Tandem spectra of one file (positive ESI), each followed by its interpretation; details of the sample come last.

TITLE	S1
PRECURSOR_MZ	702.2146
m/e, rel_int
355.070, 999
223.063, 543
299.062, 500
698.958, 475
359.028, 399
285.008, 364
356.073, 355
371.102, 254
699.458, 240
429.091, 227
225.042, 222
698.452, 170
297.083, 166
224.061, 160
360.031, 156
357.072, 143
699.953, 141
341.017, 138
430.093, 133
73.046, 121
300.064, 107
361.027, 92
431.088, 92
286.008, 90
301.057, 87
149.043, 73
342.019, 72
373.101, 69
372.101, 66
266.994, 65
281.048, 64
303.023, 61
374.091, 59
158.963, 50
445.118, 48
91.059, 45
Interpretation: Reads as siloxane background ion. (p = 0.95). Observed at 591 s.

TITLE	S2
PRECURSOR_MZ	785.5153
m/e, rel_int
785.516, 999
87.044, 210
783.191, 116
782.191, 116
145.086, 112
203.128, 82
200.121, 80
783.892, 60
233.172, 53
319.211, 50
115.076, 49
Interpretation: Small ions: 145.086 C7H13O3+, 87.044 C4H7O2+. Observed at 620 s.

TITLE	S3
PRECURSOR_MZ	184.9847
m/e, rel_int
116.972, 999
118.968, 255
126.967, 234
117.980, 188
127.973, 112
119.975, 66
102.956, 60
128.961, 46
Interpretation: Reads as inorganic or metal-containing ion. (p = 0.80). Observed at 676 s.

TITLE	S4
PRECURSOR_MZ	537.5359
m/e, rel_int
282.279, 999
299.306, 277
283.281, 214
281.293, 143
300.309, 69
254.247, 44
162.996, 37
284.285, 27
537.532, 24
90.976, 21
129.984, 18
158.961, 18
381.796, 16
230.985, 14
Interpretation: Tentatively N-[2-(hexadecanoylamino)ethyl]hexadecanamide, CCCCCCCCCCCCCCCC(=O)NCCNC(=O)CCCCCCCCCCCCCCC or a related isomer (C34H68N2O2, [M+H]+). (p = 0.68). Observed at 711 s.
Chance of each structure for C34H68N2O2 [M+H]+: 68% N-[2-(hexadecanoylamino)ethyl]hexadecanamide, CCCCCCCCCCCCCCCC(=O)NCCNC(=O)CCCCCCCCCCCCCCC; 32% not listed
Fragment ions: 254.247 C16H32NO+; 281.293 C18H37N2+; 282.279 C18H36NO+; 299.306 C18H39N2O+; 537.532 C34H69N2O2+ precursor

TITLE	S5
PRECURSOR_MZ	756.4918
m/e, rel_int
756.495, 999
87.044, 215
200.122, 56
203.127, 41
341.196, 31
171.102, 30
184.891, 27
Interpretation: Small ions: 171.102 C9H15O3+, 87.044 C4H7O2+. Candidate ion formulas, none certain: C37H74NO12S+ 0.36. Observed at 606 s.

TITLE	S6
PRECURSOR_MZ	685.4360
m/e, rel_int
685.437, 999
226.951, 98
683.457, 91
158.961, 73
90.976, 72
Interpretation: Tentative composition C42H63NaO4P+. This ion alone may not settle the call. Observed at 705 s.

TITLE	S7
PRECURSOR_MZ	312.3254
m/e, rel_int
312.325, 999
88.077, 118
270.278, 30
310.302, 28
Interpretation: Composition C20H42NO+; not identified further. A better scan would help confirm this. Observed at 555 s.

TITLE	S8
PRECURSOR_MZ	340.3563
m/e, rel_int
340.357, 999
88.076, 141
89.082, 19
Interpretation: Tentative composition C22H46NO+. (p = 0.72). Observed at 588 s.
Fragment ions: 88.076 C4H10NO+; 340.357 C22H46NO+ precursor

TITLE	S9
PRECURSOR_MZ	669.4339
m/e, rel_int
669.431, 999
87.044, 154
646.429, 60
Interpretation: Tentative composition C40H61O8+. A better scan would help confirm this. (p = 0.68). Observed at 577 s.
Fragment ions: 87.044 C4H7O2+; 669.431 C40H61O8+ precursor

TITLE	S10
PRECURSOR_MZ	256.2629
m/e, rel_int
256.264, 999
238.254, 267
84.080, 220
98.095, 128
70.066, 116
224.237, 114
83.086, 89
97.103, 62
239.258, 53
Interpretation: Ion C16H34NO+, likely [M+H]+ of C16H33NO; structure open. (p = 0.97). Observed at 547 s.
Fragment ions: 83.086 C6H11+; 84.080 C5H10N+; 98.095 C6H12N+; 224.237 C15H30N+; 256.264 C16H34NO+ precursor

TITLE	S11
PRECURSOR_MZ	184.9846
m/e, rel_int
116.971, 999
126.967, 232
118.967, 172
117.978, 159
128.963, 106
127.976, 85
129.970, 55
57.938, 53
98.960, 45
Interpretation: Reads as inorganic or metal-containing ion. (p = 0.80). Observed at 634 s.

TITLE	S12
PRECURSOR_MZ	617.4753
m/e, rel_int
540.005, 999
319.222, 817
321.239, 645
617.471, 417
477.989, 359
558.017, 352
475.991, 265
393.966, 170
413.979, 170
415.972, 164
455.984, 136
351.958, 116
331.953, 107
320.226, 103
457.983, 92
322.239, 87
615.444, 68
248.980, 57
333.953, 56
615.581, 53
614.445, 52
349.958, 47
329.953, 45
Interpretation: Tentative composition C36H66NaO6+. A better scan would help confirm this. Some main peaks are unassigned, so the spectrum may be mixed. Observed at 539 s.

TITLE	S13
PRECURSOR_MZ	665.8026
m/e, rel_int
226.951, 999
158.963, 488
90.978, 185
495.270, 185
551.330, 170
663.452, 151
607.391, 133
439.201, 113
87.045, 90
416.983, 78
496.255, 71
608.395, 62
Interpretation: Reads as inorganic or metal-containing ion. (p = 0.80). Observed at 705 s.

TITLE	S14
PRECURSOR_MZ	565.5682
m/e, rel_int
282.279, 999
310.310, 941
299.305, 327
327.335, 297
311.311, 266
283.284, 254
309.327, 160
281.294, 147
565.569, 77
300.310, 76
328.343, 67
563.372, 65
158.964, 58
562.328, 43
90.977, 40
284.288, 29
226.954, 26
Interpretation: Likely N-[2-(hexadecanoylamino)ethyl]octadecanamide, CCCCCCCCCCCCCCCCCC(=O)NCCNC(=O)CCCCCCCCCCCCCCC or a close isomer (C36H72N2O2, [M+H]+). (p = 0.73). Observed at 637 s.
Chance of each structure for C36H72N2O2 [M+H]+: 73% N-[2-(hexadecanoylamino)ethyl]octadecanamide, CCCCCCCCCCCCCCCCCC(=O)NCCNC(=O)CCCCCCCCCCCCCCC; 27% not listed
Fragment ions: 281.294 C18H37N2+; 282.279 C18H36NO+; 299.305 C18H39N2O+; 310.310 C20H40NO+; 327.335 C20H43N2O+; 565.569 C36H73N2O2+ precursor

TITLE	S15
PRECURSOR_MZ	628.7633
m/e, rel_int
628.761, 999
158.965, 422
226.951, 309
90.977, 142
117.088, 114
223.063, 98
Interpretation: Reads as inorganic or metal-containing ion. (p = 0.80). Observed at 665 s.

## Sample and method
Organism: Mus musculus
Acquired on: maXis
Preparation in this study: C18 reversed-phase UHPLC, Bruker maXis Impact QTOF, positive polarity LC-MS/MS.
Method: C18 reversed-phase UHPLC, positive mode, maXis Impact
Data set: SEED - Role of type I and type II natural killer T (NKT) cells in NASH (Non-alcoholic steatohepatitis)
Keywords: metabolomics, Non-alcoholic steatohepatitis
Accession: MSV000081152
